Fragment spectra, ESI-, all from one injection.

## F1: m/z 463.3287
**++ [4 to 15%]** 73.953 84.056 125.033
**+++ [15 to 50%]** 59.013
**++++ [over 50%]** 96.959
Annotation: Tentative composition C24H47O8-. A better scan would help confirm this. Some main peaks are unassigned, so the spectrum may be mixed. The spectrum may be mixed. Retention 175 s. Energy setting: 40.

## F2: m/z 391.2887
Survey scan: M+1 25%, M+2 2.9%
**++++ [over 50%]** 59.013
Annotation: Tentative composition C21H41O6-. The selected precursor is its M+2 isotope peak. Retention 175 s. Energy setting: 40.

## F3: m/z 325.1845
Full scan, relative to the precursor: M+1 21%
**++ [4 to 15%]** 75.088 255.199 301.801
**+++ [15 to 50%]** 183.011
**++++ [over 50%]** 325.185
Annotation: Tentatively Dodecylbenzenesulfonic acid, CCCCCCCCCCCCc1ccc(S(=O)(=O)O)cc1 or a related isomer (C18H30O3S, [M-H]-). Likely class: Benzene and substituted derivatives. A better scan would help confirm this. Estimated probability 0.61. Retention 173 s. Energy setting: 40.
Structure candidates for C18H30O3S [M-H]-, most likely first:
  38% Dodecylbenzenesulfonic acid, CCCCCCCCCCCCc1ccc(S(=O)(=O)O)cc1
  11% 4-dodecan-3-ylbenzenesulfonic acid, CCCCCCCCCC(CC)c1ccc(S(=O)(=O)O)cc1
  4% 2-dodecylbenzenesulfonic acid, CCCCCCCCCCCCc1ccccc1S(=O)(=O)O
  47% not listed
Fragment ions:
  183.011: C8H7O3S-
  325.185: C18H29O3S- (precursor)

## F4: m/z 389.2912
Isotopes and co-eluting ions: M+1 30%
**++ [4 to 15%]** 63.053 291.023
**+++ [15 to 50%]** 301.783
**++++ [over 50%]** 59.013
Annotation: Tentative composition C21H41O6-. A better scan would help confirm this. Retention 167 s. Energy setting: 40.

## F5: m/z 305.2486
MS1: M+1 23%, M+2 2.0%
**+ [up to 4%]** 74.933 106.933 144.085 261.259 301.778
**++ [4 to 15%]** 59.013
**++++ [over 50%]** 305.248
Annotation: Composition C20H33O2-; not identified further. A better scan would help confirm this. Retention 174 s. Energy setting: 40.

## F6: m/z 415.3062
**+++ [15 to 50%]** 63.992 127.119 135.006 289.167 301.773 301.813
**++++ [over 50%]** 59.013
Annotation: Tentative composition C23H43O6-. A better scan would help confirm this. Some main peaks are unassigned, so the spectrum may be mixed. The spectrum may be mixed. Retention 173 s. Energy setting: 40.

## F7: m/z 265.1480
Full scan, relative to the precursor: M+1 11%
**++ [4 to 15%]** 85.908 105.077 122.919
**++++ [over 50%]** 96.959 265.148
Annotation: Likely Dodecyl sulfate, CCCCCCCCCCCCOS(=O)(=O)O or a close isomer (C12H26O4S, [M-H]-). Likely class: Organic sulfuric acids and derivatives. A better scan would help confirm this. Estimated probability 0.74. Retention 167 s. Energy setting: 40.
Structure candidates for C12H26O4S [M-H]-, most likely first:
  74% Dodecyl sulfate, CCCCCCCCCCCCOS(=O)(=O)O
  26% not listed
Fragment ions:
  96.959: HO4S-
  265.148: C12H25O4S- (precursor)

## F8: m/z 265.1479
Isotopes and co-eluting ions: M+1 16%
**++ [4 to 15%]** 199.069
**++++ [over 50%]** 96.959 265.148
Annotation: Composition C12H25O4S-; not identified further. A better scan would help confirm this. Retention 176 s. Energy setting: 40.

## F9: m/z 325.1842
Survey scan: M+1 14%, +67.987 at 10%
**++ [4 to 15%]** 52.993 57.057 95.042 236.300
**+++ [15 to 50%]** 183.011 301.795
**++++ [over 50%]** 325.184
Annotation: Tentative composition C18H29O3S-. A better scan would help confirm this. Retention 167 s. Energy setting: 40.

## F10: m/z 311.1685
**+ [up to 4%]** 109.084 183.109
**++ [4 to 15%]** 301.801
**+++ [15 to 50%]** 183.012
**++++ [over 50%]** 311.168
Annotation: Likely formula C17H28O3S ([M-H]-, ion C17H27O3S-). Likely class: Benzene and substituted derivatives. A better scan would help confirm this. Estimated probability 0.93. Retention 174 s. Energy setting: 40.
Structure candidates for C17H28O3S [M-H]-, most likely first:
  12% 4-undecan-3-ylbenzenesulfonic acid, CCCCCCCCC(CC)c1ccc(S(=O)(=O)O)cc1
  10% 4-undecan-6-ylbenzenesulfonic acid, CCCCCC(CCCCC)c1ccc(S(=O)(=O)O)cc1
  6% C11-LAS, CCCCCCC(CCCC)c1ccc(S(=O)(=O)O)cc1
  6% 4-undecan-2-ylbenzenesulfonic acid, CCCCCCCCCC(C)c1ccc(S(=O)(=O)O)cc1
  66% not listed
Fragment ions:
  183.012: C8H7O3S-
  311.168: C17H27O3S- (precursor)

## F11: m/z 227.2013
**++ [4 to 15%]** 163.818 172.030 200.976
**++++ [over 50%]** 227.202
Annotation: Tentative composition C14H27O2-. May be an in-source fragment. Retention 170 s. Energy setting: 40.

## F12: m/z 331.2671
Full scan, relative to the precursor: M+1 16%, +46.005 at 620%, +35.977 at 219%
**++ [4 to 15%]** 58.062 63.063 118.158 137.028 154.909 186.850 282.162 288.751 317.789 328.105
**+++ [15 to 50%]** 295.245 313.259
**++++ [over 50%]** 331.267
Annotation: Tentative composition C19H39O2S-. A better scan would help confirm this. Retention 168 s. Energy setting: 40.

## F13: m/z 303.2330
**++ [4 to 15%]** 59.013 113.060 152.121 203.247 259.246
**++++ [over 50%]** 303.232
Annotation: Composition C20H31O2-; not identified further. A better scan would help confirm this. Retention 171 s. Energy setting: 40.

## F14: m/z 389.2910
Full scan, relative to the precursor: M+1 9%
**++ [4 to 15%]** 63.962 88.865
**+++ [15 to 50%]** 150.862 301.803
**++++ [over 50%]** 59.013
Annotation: Tentative composition C21H41O6-. A better scan would help confirm this. Retention 176 s. Energy setting: 40.

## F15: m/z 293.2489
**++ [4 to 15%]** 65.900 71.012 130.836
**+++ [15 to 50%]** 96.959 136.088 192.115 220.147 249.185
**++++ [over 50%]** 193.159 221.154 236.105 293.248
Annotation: Tentative composition C19H33O2-. Estimated probability 0.83. The spectrum may be mixed. Retention 173 s. Energy setting: 40.
Fragment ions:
  136.088: C9H12O-•
  193.159: C13H21O-
  221.154: C14H21O2-
  249.185: C16H25O2-
  293.248: C19H33O2- (precursor)

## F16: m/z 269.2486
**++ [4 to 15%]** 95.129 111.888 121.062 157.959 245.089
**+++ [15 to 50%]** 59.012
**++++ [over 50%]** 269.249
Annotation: Tentative composition C17H33O2-. A better scan would help confirm this. The spectrum may be mixed. Retention 174 s. Energy setting: 40.

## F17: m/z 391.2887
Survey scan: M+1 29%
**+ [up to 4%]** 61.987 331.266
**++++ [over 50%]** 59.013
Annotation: Tentative composition C21H41O6-. The selected precursor is its M+2 isotope peak. Retention 171 s. Energy setting: 40.

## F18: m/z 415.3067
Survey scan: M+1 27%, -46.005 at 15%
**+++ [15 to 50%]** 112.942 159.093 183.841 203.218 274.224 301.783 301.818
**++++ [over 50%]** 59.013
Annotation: Tentative composition C23H43O6-. A better scan would help confirm this. Some main peaks are unassigned, so the spectrum may be mixed. Retention 169 s. Energy setting: 40.

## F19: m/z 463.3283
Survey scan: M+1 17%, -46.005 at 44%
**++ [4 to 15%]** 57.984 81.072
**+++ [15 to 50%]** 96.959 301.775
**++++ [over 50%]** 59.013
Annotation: Tentative composition C24H47O8-. A better scan would help confirm this. Retention 169 s. Energy setting: 40.

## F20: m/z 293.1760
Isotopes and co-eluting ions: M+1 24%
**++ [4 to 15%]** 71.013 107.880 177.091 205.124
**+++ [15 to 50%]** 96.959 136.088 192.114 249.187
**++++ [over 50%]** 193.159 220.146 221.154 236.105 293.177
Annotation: Formula candidates: C17H25O4- (52% of fragment height). Assuming C17H25O4-: fragment formulas: 221.154 C14H21O2-, 193.159 C13H21O-, 177.091 C11H13O2-, 71.013 C3H3O2-. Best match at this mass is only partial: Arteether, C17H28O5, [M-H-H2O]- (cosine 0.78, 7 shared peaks). Retention 173 s. Energy setting: 40.

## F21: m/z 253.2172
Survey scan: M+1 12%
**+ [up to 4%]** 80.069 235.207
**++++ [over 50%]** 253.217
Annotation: Tentative composition C16H29O2-. A better scan would help confirm this. Estimated probability 0.88. Retention 173 s. Energy setting: 40.
Fragment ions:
  235.207: C16H27O-
  253.217: C16H29O2- (precursor)

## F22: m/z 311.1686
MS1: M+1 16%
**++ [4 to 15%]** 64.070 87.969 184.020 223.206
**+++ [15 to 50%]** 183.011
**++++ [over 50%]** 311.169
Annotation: Likely formula C17H28O3S ([M-H]-, ion C17H27O3S-). Likely class: Benzene and substituted derivatives. A better scan would help confirm this. Estimated probability 0.90. Retention 168 s. Energy setting: 40.
Structure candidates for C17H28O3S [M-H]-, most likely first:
  10% 4-undecan-3-ylbenzenesulfonic acid, CCCCCCCCC(CC)c1ccc(S(=O)(=O)O)cc1
  9% 4-undecan-6-ylbenzenesulfonic acid, CCCCCC(CCCCC)c1ccc(S(=O)(=O)O)cc1
  6% C11-LAS, CCCCCCC(CCCC)c1ccc(S(=O)(=O)O)cc1
  5% 4-undecan-2-ylbenzenesulfonic acid, CCCCCCCCCC(C)c1ccc(S(=O)(=O)O)cc1
  70% not listed
Fragment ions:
  183.011: C8H7O3S-
  184.020: C8H8O3S-•
  223.206: C15H27O-
  311.169: C17H27O3S- (precursor)

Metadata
Source: Homo sapiens
Mass spectrometer: Thermo Q Exactive HF hybrid Orbitrap
This injection: treatment: mock infection (DMEM only); time: 4 days; material: A549 cells; strain: A549
Project: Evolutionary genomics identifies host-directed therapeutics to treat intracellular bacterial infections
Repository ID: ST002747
